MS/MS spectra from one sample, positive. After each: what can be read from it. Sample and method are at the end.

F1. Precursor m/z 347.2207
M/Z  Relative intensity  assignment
81.070  0.073  C6H9+
95.086  0.071  C7H11+
113.060  0.284  C6H9O2+
121.101  0.056  C9H13+
149.133  0.164  C11H17+ (C10H14O4 lost)
225.164  0.081  C17H21+ (C4H10O4 lost)
243.175  0.103  C17H23O+ (C4H8O3 lost)
257.175  0.101  C14H25O4+ (C7H6 lost)
269.190  0.066  C19H25O+ (C2H6O3 lost)
299.201  0.054  C20H27O2+ (CH4O2 lost)
311.199  0.176
329.211  0.316  C21H29O3+ (H2O lost)
330.214  0.089
347.222  1.000  C21H31O4+ (precursor)
-> The ion is C21H31O4+. Class: Steroids and steroid derivatives. Estimated probability 1.00. Retention time: 255 s.
Possible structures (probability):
Tetrahydrocortisone, CC12CCC(O)CC1CCC1C2C(=O)CC2(C)C1CCC2(O)C(=O)CO as [M+H-H2O]+, p=0.30
CC12CCCC=C1CCC1C2C(=O)CC2(C)C1CCC2(O)C(=O)CO as [M+H]+, p=0.12
CC1=C(C=CC2=CCCC3(C)C2CCC3(O)C(=O)CO)CC(O)CC1 as [M+H]+, p=0.06
2beta,21-Dihydroxypregn-4-ene-3,20-dione, CC12CC(O)C(=O)C=C1CCC1C2CCC2(C)C(C(=O)CO)CCC12 as [M+H]+, p=0.04
other, p=0.48

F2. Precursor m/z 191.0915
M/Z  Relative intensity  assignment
57.034  0.949  C3H5O+ (C5H10O4 lost)
75.044  1.000  C3H7O2+ (C5H8O3 lost)
87.044  0.097  C4H7O2+ (C4H8O3 lost)
116.966  0.067
128.019  0.086
130.065  0.133
131.070  0.183  C6H11O3+ (C2H4O2 lost)
139.982  0.167
140.030  0.100
149.023  0.203
150.014  0.059
167.977  0.382
168.025  0.188
191.091  0.075  C8H15O5+ (precursor)
-> C8H15O5+; most likely C8H14O5 as [M+H]+. No structure assigned. Estimated probability 0.78. Retention time: 256 s.

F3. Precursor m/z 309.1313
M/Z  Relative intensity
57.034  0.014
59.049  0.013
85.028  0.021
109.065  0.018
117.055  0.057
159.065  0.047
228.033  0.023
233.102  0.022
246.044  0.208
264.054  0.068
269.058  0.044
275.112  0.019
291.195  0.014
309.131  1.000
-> Best ion formula, uncertain: C14H22NaO6+. This ion alone may not settle the call. Retention time: 258 s.

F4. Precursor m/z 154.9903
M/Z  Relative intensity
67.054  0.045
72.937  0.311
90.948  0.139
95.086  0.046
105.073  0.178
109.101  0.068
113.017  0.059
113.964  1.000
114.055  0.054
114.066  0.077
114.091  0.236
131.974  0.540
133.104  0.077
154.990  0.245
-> Reads as iron adduct ion (FeC4H7N2O+). Estimated probability 0.93. Retention time: 255 s.

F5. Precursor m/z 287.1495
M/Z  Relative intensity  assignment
60.081  0.032
69.034  0.049  C4H5O+
85.028  0.306  C4H5O2+
113.060  1.000  C6H9O2+ (C8H14O4 lost)
114.063  0.060
127.112  0.024
223.006  0.028
229.143  0.042  C12H21O4+ (C2H2O2 lost)
247.093  0.024
-> [M+H]+ of C14H22O6; a weak lead is C=C(C)C(=O)OCCOCCOCCOC(=O)C(=C)C or something close to it. Estimated probability 0.51. Retention time: 256 s.
Possible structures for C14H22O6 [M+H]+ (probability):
C=C(C)C(=O)OCCOCCOCCOC(=O)C(=C)C, p=0.38
other, p=0.62

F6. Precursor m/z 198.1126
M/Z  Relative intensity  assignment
91.054  0.111  C7H7+ (C3H9NO3 lost)
106.992  0.102
115.964  0.073
125.003  0.211
125.023  0.097  C6H5O3+ (C4H11N lost)
125.060  0.076  C7H9O2+ (C3H7NO lost)
139.039  0.076  C7H7O3+ (C3H9N lost)
139.112  0.103  C9H15O+ (CHNO2 lost)
142.050  0.098  C6H8NO3+ (C4H8 lost)
153.091  0.232  C9H13O2+ (CH3NO lost)
158.003  0.176
176.014  0.135
181.086  0.111  C10H13O3+ (NH3 lost)
198.113  1.000  C10H16NO3+ (precursor)
-> Best ion formula, uncertain: C10H16NO3+. Estimated probability 0.76. Retention time: 256 s.

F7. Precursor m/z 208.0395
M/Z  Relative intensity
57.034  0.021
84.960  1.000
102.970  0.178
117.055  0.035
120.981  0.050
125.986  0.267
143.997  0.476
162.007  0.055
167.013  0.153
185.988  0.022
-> Reads as calcium adduct ion (CaC7H10N3O2+). Estimated probability 0.63. Retention time: 255 s.

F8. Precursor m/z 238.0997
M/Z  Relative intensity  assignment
87.044  0.084
89.060  0.144
125.015  0.409  C7H6Cl+ chlorobenzyl
153.091  0.062
161.047  0.062
163.031  0.068  C10H8Cl+ (C3H9NO lost)
179.062  0.334  C11H12Cl+ (C2H5NO lost)
193.028  0.110
198.113  0.658
202.033  0.064
205.041  0.079
207.057  0.412  C12H12ClO+ (CH5N lost)
220.089  0.458  C13H15ClN+ (H2O lost)
238.099  1.000  C13H17ClNO+ (precursor)
-> [M+H]+ of C13H16ClNO, probably Ketamine, CNC1(c2ccccc2Cl)CCCCC1=O. Class: Benzene and substituted derivatives. Estimated probability 0.81. Retention time: 255 s.
Possible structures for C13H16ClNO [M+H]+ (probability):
Ketamine, CNC1(c2ccccc2Cl)CCCCC1=O, p=0.81
1-(2-Chloro-N-methylbenzimidoyl)cyclopentanol, CN=C(c1ccccc1Cl)C1(O)CCCC1, p=0.05
1-(2-chlorophenyl)-2-methyliminocyclohexan-1-ol, CN=C1CCCCC1(O)c1ccccc1Cl, p=0.04
other, p=0.10

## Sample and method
Sample origin: Baboon
Acquired on: Q Exactive
Study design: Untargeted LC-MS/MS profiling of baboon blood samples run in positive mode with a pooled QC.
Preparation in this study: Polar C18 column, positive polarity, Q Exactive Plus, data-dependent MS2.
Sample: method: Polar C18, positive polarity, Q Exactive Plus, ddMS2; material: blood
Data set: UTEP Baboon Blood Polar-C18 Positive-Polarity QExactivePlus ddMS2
